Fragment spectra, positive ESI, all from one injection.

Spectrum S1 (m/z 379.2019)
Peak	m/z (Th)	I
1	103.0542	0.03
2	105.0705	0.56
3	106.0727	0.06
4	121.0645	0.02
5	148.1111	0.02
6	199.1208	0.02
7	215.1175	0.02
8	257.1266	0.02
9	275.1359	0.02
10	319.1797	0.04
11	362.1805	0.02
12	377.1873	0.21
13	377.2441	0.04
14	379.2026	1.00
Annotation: C23H27N2O3+; most likely C23H26N2O3 as [M+H]+. No structure assigned. Estimated probability 0.84. Observed at 2.9 min.
Peaks:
103.0542 = C8H7+
105.0705 = C8H9+
319.1797 = C21H23N2O+ (C2H4O2 lost)
379.2026 = C23H27N2O3+ precursor

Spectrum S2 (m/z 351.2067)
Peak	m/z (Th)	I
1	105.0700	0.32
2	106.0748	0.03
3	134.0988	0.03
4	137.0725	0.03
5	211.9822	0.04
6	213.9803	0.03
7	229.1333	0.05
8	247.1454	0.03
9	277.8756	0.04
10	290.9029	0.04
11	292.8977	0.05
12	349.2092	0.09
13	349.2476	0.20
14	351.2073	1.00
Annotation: C22H27N2O2+; most likely C22H26N2O2 as [M+H]+. No structure assigned. Observed at 2.9 min.

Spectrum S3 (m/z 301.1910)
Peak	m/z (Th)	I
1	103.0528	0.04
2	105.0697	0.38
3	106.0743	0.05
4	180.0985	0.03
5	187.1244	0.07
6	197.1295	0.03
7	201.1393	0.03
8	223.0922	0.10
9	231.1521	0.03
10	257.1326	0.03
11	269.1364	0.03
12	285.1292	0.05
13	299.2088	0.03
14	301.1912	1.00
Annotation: C18H25N2O2+; most likely C18H24N2O2 as [M+H]+. No structure assigned. Estimated probability 0.88. Observed at 2.9 min.
Peaks:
105.0697 = C8H9+
197.1295 = C10H17N2O2+
201.1393 = C13H17N2+
301.1912 = C18H25N2O2+ precursor

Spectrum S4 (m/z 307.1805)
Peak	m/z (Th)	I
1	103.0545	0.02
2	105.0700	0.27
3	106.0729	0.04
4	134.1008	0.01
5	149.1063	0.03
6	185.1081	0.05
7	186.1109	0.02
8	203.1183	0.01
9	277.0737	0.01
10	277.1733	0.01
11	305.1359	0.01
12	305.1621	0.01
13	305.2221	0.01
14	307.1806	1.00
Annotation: Tentative composition C20H23N2O+. Estimated probability 0.55. Observed at 2.9 min.
Peaks:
103.0545 = C8H7+
105.0700 = C8H9+
149.1063 = C9H13N2+
185.1081 = C12H13N2+
307.1806 = C20H23N2O+ precursor

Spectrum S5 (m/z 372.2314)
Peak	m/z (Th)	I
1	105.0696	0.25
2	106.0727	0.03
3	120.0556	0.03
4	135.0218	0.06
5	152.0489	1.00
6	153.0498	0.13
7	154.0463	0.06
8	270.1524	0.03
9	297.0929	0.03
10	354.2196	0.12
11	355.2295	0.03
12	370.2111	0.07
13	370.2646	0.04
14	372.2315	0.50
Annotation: Neutral losses: H2O to 354.2196. Fragments with one fitting formula: 105.0696 C8H9+. Formula candidates: C18H34N3O3S+ 0.30. Observed at 2.9 min.

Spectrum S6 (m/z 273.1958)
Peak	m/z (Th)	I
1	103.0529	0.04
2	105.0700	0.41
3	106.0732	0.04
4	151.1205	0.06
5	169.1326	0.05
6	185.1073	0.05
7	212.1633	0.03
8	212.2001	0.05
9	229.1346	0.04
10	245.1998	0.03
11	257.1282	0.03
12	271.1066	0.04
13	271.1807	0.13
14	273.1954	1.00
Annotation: C17H25N2O+; most likely C17H24N2O as [M+H]+. No structure assigned. Estimated probability 0.75. Observed at 2.9 min.
Peaks:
105.0700 = C8H9+
169.1326 = C9H17N2O+
185.1073 = C12H13N2+ (C5H12O lost)
229.1346 = C14H17N2O+ (C3H8 lost)
245.1998 = C16H25N2+ (CO lost)
273.1954 = C17H25N2O+ precursor

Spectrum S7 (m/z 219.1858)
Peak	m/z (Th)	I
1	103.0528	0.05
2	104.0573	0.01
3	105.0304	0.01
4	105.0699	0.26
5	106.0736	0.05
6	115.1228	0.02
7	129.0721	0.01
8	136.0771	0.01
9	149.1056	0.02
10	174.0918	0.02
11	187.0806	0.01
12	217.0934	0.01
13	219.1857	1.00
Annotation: Tentative composition C14H23N2+. The call may need more than this one scan. Estimated probability 0.84. Observed at 2.9 min.
Peaks:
105.0699 = C8H9+
115.1228 = C6H15N2+
219.1857 = C14H23N2+ precursor

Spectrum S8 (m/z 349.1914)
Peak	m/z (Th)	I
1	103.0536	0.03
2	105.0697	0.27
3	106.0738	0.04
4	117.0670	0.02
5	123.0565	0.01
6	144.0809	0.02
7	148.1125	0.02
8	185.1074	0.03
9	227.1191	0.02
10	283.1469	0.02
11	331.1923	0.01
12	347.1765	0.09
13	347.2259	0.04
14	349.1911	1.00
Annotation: C22H25N2O2+; most likely C22H24N2O2 as [M+H]+. No structure assigned. Estimated probability 0.81. Observed at 2.9 min.
Peaks:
103.0536 = C8H7+
105.0697 = C8H9+
144.0809 = C10H10N+
148.1125 = C10H14N+
185.1074 = C12H13N2+
227.1191 = C14H15N2O+
349.1911 = C22H25N2O2+ precursor

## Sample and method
Organism or sample type: Cyanobacteria
MS platform: maXis
Dataset: Cyanobacteria Plate 32 33 34
